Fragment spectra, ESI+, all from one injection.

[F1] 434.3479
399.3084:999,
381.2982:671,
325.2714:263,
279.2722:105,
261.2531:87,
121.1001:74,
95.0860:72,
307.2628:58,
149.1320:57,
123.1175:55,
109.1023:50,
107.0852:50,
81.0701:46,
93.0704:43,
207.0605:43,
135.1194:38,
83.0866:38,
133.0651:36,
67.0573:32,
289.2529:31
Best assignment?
Probably MG 20:1;O2, C23H44O6, as [M+NH4]+. tR 474 s.
Annotated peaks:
  m/z 81.0701 C6H9+
  m/z 93.0704 C7H9+
  m/z 95.0860 C7H11+
  m/z 107.0852 C8H11+
  m/z 109.1023 C8H13+
  m/z 121.1001 C9H13+
  m/z 123.1175 C9H15+
  m/z 149.1320 C11H17+
  m/z 307.2628 C20H35O2+
  m/z 325.2714 C20H37O3+
  m/z 381.2982 C23H41O4+ (loss of 2 H2O + NH3)
  m/z 399.3084 C23H43O5+ (loss of H2O + NH3)

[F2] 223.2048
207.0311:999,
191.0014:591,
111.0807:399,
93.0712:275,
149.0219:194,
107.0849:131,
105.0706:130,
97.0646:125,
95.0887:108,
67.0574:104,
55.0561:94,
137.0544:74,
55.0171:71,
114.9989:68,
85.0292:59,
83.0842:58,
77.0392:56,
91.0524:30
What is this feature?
Reads as siloxane background ion. tR 477 s.

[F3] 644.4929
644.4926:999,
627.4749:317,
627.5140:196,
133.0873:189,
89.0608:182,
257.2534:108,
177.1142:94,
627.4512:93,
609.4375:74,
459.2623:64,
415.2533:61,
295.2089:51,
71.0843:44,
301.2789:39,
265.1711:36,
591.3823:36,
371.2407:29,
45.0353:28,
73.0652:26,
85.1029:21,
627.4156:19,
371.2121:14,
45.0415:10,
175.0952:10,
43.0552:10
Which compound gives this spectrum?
Best ion formula, uncertain: C32H70NO11+. tR 475 s.

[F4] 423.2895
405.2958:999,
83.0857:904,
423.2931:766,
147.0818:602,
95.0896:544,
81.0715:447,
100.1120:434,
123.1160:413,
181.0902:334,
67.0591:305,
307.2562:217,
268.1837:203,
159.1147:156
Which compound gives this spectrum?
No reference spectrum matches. No confident formula. Fragments with one fitting formula: 100.1120 C6H14N+, 83.0857 C6H11+. tR 472 s.

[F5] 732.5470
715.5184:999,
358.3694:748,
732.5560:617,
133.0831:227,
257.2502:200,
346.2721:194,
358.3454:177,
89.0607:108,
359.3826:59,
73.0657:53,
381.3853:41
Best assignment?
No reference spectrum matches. No confident formula. Losses from the precursor: NH3 to 715.5184. Fragments with one fitting formula: 89.0607 C4H9O2+, 73.0657 C4H9O+. tR 472 s.

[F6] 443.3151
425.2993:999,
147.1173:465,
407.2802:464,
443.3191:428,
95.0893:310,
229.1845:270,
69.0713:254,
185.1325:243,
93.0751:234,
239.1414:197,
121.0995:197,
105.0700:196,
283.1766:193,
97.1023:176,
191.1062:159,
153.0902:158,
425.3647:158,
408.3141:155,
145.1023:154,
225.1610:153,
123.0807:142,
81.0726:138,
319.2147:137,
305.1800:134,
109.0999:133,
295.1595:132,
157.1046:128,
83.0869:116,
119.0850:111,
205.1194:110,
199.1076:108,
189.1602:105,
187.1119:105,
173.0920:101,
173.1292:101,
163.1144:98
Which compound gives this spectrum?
Best ion formula, uncertain: C28H43O4+. A better scan would help confirm this. tR 472 s.

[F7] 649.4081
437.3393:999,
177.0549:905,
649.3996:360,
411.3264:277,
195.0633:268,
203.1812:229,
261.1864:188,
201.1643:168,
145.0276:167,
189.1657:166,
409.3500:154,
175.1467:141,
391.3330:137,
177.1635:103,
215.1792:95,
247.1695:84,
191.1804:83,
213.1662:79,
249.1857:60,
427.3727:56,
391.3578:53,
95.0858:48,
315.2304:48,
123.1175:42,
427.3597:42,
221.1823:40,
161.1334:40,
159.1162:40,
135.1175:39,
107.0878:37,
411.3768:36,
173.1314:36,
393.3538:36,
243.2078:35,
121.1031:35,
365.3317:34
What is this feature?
[M+H]+ of C40H56O7; a weak lead is Eucalyptolic acid, COc1cc(C=CC(=O)OC2C(O)CC3(C)C(CCC4(C)C3CC=C3C5CC(C)(C)CCC5(C(=O)O)CCC34C)C2(C)C)ccc1O or something close to it. Likely class: Prenol lipids. tR 477 s.
Annotated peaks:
  m/z 95.0858 C7H11+
  m/z 123.1175 C9H15+
  m/z 145.0276 C9H5O2+
  m/z 175.1467 C13H19+
  m/z 177.0549 C10H9O3+
  m/z 177.1635 C13H21+
  m/z 191.1804 C14H23+
  m/z 195.0633 C10H11O4+
  m/z 201.1643 C15H21+
  m/z 203.1812 C15H23+
  m/z 215.1792 C16H23+
  m/z 247.1695 C16H23O2+
  m/z 249.1857 C16H25O2+
  m/z 261.1864 C17H25O2+
  m/z 315.2304 C21H31O2+
  m/z 391.3330 C29H43+
  m/z 391.3578 C26H47O2+
  m/z 409.3500 C29H45O+
  m/z 411.3264 C28H43O2+
  m/z 427.3597 C29H47O2+
  m/z 437.3393 C30H45O2+

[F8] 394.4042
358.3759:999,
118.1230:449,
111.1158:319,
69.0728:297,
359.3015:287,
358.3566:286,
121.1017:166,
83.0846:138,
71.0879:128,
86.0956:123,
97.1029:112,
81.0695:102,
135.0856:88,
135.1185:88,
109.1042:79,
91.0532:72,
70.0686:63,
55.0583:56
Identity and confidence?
Ion formula C26H52NO+; adduct and structure open. A better scan would help confirm this. tR 473 s.

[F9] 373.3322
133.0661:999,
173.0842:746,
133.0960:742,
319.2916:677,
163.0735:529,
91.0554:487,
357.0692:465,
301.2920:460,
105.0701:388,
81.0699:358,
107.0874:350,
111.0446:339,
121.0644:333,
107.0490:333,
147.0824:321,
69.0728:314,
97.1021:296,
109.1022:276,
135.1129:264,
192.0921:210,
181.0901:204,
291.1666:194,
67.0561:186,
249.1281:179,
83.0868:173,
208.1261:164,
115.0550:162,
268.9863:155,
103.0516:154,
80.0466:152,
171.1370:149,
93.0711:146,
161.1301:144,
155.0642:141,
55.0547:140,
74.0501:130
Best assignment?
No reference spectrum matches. No confident formula. Fragments with one fitting formula: 133.0960 C5H13N2O2+, 115.0550 C9H7+, 109.1022 C8H13+, 105.0701 C8H9+, 97.1021 C7H13+, 93.0711 C7H9+, 83.0868 C6H11+, 81.0699 C6H9+, 55.0547 C4H7+. tR 477 s.

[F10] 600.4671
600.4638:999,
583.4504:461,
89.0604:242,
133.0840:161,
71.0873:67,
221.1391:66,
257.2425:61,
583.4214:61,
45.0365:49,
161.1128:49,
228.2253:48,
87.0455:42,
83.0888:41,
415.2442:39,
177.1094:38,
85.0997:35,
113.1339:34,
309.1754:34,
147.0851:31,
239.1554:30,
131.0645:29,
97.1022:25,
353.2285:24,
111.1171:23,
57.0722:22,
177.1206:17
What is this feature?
Ion formula C30H66NO10+; adduct and structure open. A better scan would help confirm this. tR 477 s.

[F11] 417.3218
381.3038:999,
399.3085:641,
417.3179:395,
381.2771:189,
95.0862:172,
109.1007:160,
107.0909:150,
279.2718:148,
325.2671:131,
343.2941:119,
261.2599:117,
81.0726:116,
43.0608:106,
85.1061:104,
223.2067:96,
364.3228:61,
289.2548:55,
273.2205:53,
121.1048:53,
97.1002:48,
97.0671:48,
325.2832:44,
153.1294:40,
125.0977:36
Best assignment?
Ion formula C23H45O6+; adduct and structure open. This ion alone may not settle the call. tR 473 s.

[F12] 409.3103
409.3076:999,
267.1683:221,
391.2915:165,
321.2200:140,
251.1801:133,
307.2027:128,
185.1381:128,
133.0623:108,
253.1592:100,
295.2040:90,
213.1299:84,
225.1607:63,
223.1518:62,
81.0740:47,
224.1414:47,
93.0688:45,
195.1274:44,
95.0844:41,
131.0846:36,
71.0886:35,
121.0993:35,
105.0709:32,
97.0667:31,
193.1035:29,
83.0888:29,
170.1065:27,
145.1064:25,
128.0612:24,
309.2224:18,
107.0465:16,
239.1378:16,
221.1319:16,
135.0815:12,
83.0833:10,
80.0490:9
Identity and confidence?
Ion formula C28H41O2+; adduct and structure open. A better scan would help confirm this. tR 475 s.

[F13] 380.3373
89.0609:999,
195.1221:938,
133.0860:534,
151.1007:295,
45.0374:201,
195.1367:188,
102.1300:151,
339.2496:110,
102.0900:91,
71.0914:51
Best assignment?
[M+NH4]+ of C20H42O5; a weak lead is 3,6,9,12-Tetraoxatetracosan-1-ol, CCCCCCCCCCCCOCCOCCOCCOCCO or something close to it. Likely class: Organooxygen compounds. tR 478 s.
Chance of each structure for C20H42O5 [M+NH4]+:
  3,6,9,12-Tetraoxatetracosan-1-ol, CCCCCCCCCCCCOCCOCCOCCOCCO 66%
  2-[2-[2-(2-dodecan-2-yloxyethoxy)ethoxy]ethoxy]ethanol, CCCCCCCCCCC(C)OCCOCCOCCOCCO 9%
  2-[2-[2-(2-dodecan-3-yloxyethoxy)ethoxy]ethoxy]ethanol, CCCCCCCCCC(CC)OCCOCCOCCOCCO 6%
  other 19%
Annotated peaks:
  m/z 195.1221 C8H19O5+
  m/z 195.1367 C12H19O2+

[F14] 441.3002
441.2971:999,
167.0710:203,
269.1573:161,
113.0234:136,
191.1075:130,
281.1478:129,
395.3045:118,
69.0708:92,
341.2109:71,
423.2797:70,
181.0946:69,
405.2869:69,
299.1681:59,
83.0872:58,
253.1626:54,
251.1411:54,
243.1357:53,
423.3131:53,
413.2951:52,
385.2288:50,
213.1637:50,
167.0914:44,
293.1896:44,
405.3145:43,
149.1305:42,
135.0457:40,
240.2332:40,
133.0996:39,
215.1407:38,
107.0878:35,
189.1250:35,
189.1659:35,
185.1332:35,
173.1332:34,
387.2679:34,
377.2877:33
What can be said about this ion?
Best ion formula, uncertain: C28H41O4+. tR 477 s.

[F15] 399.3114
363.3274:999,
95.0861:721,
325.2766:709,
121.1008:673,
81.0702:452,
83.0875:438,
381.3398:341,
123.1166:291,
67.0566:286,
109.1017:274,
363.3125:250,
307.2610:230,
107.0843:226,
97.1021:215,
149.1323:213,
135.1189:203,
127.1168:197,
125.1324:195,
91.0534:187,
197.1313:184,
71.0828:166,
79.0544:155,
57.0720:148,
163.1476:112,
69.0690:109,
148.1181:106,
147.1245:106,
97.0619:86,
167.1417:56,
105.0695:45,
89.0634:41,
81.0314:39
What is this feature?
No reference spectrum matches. No confident formula. Fragments with one fitting formula: 149.1323 C11H17+, 147.1245 C5H15N4O+, 125.1324 C9H17+, 109.1017 C8H13+, 97.1021 C7H13+, 95.0861 C7H11+, 81.0702 C6H9+, 79.0544 C6H7+, 69.0690 C5H9+. tR 474 s.

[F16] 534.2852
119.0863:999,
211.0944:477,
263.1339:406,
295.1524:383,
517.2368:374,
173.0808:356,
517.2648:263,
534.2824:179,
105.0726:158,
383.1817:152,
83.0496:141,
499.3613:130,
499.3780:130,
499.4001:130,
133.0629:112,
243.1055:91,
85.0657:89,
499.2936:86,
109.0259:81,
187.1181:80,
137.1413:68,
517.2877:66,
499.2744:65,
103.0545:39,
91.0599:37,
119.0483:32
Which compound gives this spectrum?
Best ion formula, uncertain: C32H40NO6+. This ion alone may not settle the call. tR 471 s.
Annotated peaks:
  m/z 83.0496 C5H7O+
  m/z 85.0657 C5H9O+
  m/z 119.0863 C9H11+
  m/z 173.0808 C8H13O4+
  m/z 295.1524 C16H23O5+
  m/z 383.1817 C23H27O5+
  m/z 534.2824 C32H40NO6+ (precursor)

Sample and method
Source given for the study: unidentified soil organisms
Instrument: TripleTOF 5600
This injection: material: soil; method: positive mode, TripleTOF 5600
Project: Nitrogen deposition soil samples
Accession: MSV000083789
